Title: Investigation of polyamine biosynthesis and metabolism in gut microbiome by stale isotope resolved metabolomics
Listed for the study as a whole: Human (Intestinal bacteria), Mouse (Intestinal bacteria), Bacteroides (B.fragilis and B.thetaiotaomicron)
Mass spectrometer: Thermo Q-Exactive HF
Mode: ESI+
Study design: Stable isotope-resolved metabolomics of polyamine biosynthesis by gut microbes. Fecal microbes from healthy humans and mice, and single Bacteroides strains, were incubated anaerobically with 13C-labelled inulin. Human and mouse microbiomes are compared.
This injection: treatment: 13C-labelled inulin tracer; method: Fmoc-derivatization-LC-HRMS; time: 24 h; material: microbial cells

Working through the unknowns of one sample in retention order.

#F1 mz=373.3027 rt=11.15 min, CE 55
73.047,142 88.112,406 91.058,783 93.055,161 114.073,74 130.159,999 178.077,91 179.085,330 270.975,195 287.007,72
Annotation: Small ions: 130.159 C8H20N+, 93.055 C3H9O3+, 88.112 C5H14N+.

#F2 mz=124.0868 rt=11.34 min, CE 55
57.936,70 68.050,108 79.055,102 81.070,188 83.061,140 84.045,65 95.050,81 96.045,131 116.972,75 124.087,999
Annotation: Ion formula C6H10N3+; adduct and structure open.

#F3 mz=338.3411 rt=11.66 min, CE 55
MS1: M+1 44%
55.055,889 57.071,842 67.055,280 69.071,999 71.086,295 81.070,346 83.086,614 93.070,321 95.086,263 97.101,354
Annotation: A weak lead: FA 22:1 amide, C22H43NO, [M+H]+. Confidence 0.50.
Peak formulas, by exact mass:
55.055: C4H7+
57.071: C4H9+
67.055: C5H7+
69.071: C5H9+
71.086: C5H11+
81.070: C6H9+
83.086: C6H11+
93.070: C7H9+
95.086: C7H11+
97.101: C7H13+
